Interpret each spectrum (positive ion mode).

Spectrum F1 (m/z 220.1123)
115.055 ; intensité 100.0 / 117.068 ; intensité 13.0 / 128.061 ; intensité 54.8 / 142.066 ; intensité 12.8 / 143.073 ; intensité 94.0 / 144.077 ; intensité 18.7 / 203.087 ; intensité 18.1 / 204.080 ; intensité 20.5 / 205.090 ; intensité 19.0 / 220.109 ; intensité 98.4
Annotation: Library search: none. Formula candidates: C16H14N+ (score 0.98, explains 59%). The first would be C16H13N as [M+H]+. Under C16H14N+: fragments: 204.080 C15H10N+, 203.087 C16H11+, 142.066 C10H8N+, 115.055 C9H7+. Precursor loses NH3 to 203.087, C6H6 to 142.066. RT 369 s.

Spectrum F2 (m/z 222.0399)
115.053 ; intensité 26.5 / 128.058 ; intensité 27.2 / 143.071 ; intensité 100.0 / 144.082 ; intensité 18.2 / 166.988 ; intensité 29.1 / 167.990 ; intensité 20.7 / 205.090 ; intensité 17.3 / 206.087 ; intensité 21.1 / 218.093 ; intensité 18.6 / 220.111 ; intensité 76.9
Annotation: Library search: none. No confident formula. RT 368 s.

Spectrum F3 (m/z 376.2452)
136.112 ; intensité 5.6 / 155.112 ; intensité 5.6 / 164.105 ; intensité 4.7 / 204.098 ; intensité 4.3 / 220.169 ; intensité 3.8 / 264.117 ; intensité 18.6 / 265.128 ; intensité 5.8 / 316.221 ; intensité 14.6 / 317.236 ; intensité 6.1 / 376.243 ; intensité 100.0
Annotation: Ion formula probably C20H35NNaO4+. This scan alone may not settle the call. RT 413 s.

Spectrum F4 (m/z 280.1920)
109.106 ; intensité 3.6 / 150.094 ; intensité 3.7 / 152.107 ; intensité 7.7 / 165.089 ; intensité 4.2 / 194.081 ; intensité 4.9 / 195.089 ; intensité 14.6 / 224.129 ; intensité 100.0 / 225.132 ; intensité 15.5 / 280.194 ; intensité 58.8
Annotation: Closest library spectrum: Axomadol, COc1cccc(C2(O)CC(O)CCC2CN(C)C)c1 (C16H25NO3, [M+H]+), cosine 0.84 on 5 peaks; too weak to name it. Formula candidates: C16H26NO3+ (score 0.46, explains 55%). Precursor loses C4H8 to 224.129. RT 359 s.

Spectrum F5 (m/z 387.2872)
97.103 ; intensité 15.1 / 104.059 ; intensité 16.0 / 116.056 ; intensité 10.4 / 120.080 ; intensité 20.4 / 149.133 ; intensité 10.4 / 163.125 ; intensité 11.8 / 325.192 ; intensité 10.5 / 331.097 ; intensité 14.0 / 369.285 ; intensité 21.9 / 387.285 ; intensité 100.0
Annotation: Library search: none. No confident formula. Small ions: 149.133 C11H17+, 97.103 C7H13+. RT 418 s.

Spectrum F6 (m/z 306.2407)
110.062 ; intensité 5.8 / 194.118 ; intensité 100.0 "C11H16NO2+" / 195.118 ; intensité 12.1 / 212.233 ; intensité 8.7 / 224.122 ; intensité 3.3 / 247.003 ; intensité 3.3 / 250.167 ; intensité 17.0 / 250.187 ; intensité 14.1 / 304.277 ; intensité 5.7 / 304.302 ; intensité 3.8
Annotation: Ion formula probably C19H32NO2+. This scan alone may not settle the call. RT 367 s.

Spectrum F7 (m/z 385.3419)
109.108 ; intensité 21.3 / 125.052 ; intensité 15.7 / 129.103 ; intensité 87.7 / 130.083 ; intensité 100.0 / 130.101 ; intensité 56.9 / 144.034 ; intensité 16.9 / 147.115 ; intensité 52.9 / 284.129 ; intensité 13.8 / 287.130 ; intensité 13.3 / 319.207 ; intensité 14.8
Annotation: Ion formula probably C22H45N2O3+. This scan alone may not settle the call. Some main peaks are unassigned, so the spectrum may be mixed. RT 343 s.

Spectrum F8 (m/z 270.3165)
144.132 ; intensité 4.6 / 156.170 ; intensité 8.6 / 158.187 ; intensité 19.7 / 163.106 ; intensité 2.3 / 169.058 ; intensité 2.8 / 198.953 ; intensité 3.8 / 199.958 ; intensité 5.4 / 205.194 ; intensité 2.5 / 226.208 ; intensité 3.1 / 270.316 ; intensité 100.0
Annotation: Ion formula C18H40N+; adduct and structure open. This scan alone may not settle the call. RT 345 s.

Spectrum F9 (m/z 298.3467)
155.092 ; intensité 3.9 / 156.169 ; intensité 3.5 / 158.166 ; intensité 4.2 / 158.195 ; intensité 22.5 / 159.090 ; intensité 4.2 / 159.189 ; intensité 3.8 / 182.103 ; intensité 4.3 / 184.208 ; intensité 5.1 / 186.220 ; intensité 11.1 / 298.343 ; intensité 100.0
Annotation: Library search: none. No confident formula. RT 379 s.

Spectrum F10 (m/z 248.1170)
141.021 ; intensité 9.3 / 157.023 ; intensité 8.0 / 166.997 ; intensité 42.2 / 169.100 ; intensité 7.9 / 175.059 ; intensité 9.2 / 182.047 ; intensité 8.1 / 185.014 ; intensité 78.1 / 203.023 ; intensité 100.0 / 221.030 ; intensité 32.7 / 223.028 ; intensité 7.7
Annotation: Likely metal adduct ion. RT 377 s.

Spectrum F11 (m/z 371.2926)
95.081 ; intensité 15.7 / 109.095 ; intensité 11.5 / 121.100 ; intensité 15.1 "C9H13+" / 136.111 ; intensité 100.0 "C9H14N+" / 137.096 ; intensité 13.6 "C9H13O+" / 155.107 ; intensité 21.1 "C9H15O2+" / 164.110 ; intensité 30.6 / 182.115 ; intensité 54.6 / 200.130 ; intensité 44.8 / 369.457 ; intensité 11.1
Annotation: Ion formula probably C20H39N2O4+. RT 414 s.

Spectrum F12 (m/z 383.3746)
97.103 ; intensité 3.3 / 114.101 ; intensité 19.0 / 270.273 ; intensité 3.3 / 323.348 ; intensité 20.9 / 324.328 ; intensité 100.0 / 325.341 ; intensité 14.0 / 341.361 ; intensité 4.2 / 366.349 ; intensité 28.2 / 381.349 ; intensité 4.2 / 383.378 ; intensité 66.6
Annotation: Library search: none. Formula candidates: C22H47N4O+ (score 0.93, explains 52%). The first would be C22H46N4O as [M+H]+. Under C22H47N4O+: main product ions: 366.349 C22H44N3O+, 341.361 C20H45N4+, 324.328 C21H42NO+, 114.101 C5H12N3+. Precursor loses NH3 to 366.349. RT 380 s.

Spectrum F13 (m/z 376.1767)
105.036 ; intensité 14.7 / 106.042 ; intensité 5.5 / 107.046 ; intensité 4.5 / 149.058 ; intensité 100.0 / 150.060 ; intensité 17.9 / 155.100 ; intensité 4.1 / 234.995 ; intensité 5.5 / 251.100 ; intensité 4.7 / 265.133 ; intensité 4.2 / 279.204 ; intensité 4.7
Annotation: Ion formula probably C20H26NO6+. This scan alone may not settle the call. Some main peaks are unassigned, so the spectrum may be mixed. RT 339 s.

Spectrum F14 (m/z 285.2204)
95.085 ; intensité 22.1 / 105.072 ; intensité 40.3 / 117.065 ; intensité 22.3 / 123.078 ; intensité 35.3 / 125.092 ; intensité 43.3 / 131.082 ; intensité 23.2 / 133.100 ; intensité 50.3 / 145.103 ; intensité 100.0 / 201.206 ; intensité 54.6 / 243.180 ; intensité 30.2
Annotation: Ion formula probably C20H29O+. Some main peaks are unassigned, so the spectrum may be mixed. RT 432 s.

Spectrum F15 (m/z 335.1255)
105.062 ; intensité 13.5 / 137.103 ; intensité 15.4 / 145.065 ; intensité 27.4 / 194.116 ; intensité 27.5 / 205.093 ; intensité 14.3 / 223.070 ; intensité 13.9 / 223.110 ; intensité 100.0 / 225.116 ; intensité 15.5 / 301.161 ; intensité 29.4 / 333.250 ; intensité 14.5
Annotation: Ion formula probably C19H20NaO4+. Some main peaks are unassigned, so the spectrum may be mixed. RT 384 s.

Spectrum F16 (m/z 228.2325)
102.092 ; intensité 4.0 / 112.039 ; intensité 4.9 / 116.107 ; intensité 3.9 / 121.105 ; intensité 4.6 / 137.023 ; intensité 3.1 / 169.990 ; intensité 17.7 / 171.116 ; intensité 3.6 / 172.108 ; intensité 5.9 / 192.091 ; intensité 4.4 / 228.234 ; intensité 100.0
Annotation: Ion formula probably C14H30NO+. This scan alone may not settle the call. RT 394 s.

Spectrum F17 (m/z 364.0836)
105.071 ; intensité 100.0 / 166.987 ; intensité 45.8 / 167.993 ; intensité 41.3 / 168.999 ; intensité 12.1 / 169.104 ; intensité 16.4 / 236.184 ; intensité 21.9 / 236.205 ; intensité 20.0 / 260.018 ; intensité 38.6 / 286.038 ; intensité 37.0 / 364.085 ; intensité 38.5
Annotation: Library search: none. Formula candidates: C17H18NO6S+ (score 0.30, explains 76%). Precursor loses C6H6 to 286.038. Small ions: 105.071 C8H9+. RT 408 s.

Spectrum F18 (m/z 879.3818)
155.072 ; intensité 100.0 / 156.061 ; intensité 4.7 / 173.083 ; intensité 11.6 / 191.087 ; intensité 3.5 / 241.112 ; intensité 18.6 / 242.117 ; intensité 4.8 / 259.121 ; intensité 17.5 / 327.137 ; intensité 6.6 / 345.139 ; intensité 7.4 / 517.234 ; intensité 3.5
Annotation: Ion formula probably C40H63O21+. Another ion of the same compound would help confirm this. Some main peaks are unassigned, so the spectrum may be mixed. RT 340 s.

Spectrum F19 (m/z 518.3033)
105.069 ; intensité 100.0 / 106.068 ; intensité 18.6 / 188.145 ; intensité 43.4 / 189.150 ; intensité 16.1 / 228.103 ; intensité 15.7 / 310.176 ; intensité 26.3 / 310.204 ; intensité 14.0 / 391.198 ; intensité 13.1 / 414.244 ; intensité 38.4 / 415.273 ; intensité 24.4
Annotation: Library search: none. No confident formula. RT 419 s.

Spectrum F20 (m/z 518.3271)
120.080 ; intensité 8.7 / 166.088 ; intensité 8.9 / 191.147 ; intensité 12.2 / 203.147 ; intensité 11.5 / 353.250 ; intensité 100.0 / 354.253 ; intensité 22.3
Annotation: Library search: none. Formula candidates: C30H48NO4S+ (score 0.13, explains 92%). RT 362 s.

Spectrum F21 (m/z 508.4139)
100.112 ; intensité 7.5 "C6H14N+" / 203.142 ; intensité 9.5 "C14H19O+" / 247.203 ; intensité 3.4 / 353.242 ; intensité 3.4 / 409.310 ; intensité 100.0 "C28H41O2+ (loss of C6H13N)" / 410.312 ; intensité 31.6 / 411.318 ; intensité 4.8
Annotation: Ion formula probably C34H54NO2+. RT 395 s.

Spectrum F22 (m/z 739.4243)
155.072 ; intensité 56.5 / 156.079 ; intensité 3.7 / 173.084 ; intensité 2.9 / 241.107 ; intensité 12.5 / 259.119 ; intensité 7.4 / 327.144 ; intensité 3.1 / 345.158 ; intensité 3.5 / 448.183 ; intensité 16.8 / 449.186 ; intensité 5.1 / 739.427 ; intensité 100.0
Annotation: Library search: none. No confident formula. RT 403 s.

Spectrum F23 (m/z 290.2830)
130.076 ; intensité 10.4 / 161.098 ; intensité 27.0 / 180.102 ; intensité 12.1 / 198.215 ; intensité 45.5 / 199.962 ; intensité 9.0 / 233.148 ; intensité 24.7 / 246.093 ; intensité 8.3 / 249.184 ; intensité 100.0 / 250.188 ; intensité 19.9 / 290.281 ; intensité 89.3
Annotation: Ion formula probably C20H36N+. This scan alone may not settle the call. Some main peaks are unassigned, so the spectrum may be mixed. RT 351 s.

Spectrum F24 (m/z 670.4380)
231.163 ; intensité 36.0 / 256.123 ; intensité 54.1 / 266.206 ; intensité 100.0 "C11H28N3O4+" / 284.213 ; intensité 47.4 "C18H26N3+" / 325.243 ; intensité 43.0 "C13H33N4O5+" / 335.228 ; intensité 67.5 "C14H31N4O5+" / 353.239 ; intensité 39.8 "C14H33N4O6+" / 404.242 ; intensité 32.4 / 422.257 ; intensité 94.4 "C23H36NO6+" / 440.270 ; intensité 36.0 "C17H38N5O8+"
Annotation: C33H60N5O9+; most likely C33H59N5O9 as [M+H]+. No structure assigned. Class: Peptidomimetics. RT 388 s.
Ranked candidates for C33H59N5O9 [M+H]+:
Stephensiolide I, CCCCCCCCCCCC(=O)NC1C(=O)NC(CO)C(=O)NC(CO)C(=O)NC(C(C)C)C(=O)NC(C(C)CC)C(=O)OC1C 0.43
something else 0.57

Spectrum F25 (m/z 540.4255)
102.092 ; intensité 18.4 "C5H12NO+" / 123.117 ; intensité 13.6 "C9H15+" / 203.148 ; intensité 4.8 / 283.262 ; intensité 48.3 "C18H35O2+" / 283.309 ; intensité 4.3 / 284.268 ; intensité 10.3 / 299.067 ; intensité 4.7 / 340.321 ; intensité 100.0 "C21H42NO2+" / 341.324 ; intensité 25.8 / 409.310 ; intensité 10.9 "C28H41O2+"
Annotation: C31H58NO6+; most likely C31H57NO6 as [M+H]+. No structure assigned. RT 411 s.
Ranked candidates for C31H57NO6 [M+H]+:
CCCCCCCCCCCCCCCC(=O)OCCN1C(C)(C)CC(OC(=O)CCC(=O)O)CC1(C)C (in silico) 0.23
something else 0.77

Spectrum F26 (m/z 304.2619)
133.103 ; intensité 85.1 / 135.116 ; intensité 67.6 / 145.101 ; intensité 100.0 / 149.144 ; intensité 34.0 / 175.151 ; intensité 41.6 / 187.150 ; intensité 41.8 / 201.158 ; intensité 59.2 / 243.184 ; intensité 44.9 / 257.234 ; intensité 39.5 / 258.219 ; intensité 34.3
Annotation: Ion formula probably C20H34NO+. Some main peaks are unassigned, so the spectrum may be mixed. RT 429 s.

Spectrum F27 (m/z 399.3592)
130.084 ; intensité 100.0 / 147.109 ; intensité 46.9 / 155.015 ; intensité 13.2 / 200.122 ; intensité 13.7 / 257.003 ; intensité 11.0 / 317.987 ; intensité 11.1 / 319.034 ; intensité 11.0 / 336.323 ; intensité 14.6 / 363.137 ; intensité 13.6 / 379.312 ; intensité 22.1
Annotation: Ion formula probably C23H47N2O3+. This scan alone may not settle the call. Some main peaks are unassigned, so the spectrum may be mixed. RT 366 s.

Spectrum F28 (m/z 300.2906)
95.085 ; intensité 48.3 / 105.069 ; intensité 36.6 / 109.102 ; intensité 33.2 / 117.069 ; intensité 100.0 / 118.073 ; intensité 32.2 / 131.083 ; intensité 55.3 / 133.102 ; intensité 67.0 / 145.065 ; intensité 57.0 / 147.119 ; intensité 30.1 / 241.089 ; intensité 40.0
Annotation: Ion formula probably C18H38NO2+. Some main peaks are unassigned, so the spectrum may be mixed. RT 415 s.

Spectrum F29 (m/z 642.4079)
159.113 ; intensité 57.6 "C7H15N2O2+" / 231.172 ; intensité 51.3 "C11H23N2O3+" / 238.177 ; intensité 56.6 "C9H24N3O4+" / 256.132 ; intensité 59.4 "C16H18NO2+" / 279.204 ; intensité 40.9 "C11H27N4O4+" / 325.209 ; intensité 44.9 "C12H29N4O6+" / 376.231 ; intensité 61.7 / 394.243 ; intensité 100.0 / 412.254 ; intensité 37.0 / 602.015 ; intensité 39.4
Annotation: Tentatively Stephensiolide D, CCCCCCCCCC(=O)NC1C(=O)NC(CO)C(=O)NC(CO)C(=O)NC(C(C)C)C(=O)NC(C(C)CC)C(=O)OC1C or a related isomer (C31H55N5O9, [M+H]+). This scan alone may not settle the call. RT 353 s.
Ranked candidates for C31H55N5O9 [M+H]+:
Stephensiolide D, CCCCCCCCCC(=O)NC1C(=O)NC(CO)C(=O)NC(CO)C(=O)NC(C(C)C)C(=O)NC(C(C)CC)C(=O)OC1C 0.28
something else 0.72

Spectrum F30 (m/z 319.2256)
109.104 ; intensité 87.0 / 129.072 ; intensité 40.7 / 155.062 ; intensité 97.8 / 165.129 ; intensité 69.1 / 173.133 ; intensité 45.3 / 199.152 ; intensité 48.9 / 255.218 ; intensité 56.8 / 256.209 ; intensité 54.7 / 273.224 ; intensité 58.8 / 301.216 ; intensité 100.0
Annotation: C20H31O3+; most likely C20H30O3 as [M+H]+. No structure assigned. Some main peaks are unassigned, so the spectrum may be mixed. RT 365 s.

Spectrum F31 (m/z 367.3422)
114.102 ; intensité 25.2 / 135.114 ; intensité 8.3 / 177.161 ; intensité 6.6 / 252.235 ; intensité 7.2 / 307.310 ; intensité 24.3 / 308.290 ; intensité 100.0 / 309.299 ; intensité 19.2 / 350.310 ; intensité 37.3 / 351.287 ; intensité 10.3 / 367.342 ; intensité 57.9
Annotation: C21H43N4O+; most likely C21H42N4O as [M+H]+. No structure assigned. RT 341 s.

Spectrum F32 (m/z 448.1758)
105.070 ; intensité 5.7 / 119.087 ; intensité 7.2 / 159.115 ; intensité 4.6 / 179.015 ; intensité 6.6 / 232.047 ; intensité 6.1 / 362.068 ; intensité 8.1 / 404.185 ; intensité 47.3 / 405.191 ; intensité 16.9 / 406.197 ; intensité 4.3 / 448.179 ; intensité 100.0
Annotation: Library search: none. No confident formula. Precursor loses CO2 to 404.185. Small ions: 105.070 C8H9+. RT 395 s.

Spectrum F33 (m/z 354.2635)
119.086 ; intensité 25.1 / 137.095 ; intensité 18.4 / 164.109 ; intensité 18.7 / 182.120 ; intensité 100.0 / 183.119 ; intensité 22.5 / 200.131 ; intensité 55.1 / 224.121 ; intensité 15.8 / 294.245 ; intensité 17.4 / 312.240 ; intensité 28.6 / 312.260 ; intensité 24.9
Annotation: Ion formula C20H36NO4+; adduct and structure open. Some main peaks are unassigned, so the spectrum may be mixed. RT 368 s.

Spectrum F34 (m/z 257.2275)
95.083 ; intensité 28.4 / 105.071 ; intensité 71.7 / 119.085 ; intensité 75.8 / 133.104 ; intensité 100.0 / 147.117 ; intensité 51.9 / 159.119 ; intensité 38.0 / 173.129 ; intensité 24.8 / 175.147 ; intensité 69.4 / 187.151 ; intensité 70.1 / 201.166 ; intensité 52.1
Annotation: Ion formula probably C19H29+. May be an in-source fragment. Some main peaks are unassigned, so the spectrum may be mixed. RT 425 s.

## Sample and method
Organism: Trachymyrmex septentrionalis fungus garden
MS platform: maXis
Material: fungus garden
Method: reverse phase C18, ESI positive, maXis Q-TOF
Extract: dichloromethane-methanol 2:1
Latitude and longitude as deposited: 33.01 N, 81.90 W
Data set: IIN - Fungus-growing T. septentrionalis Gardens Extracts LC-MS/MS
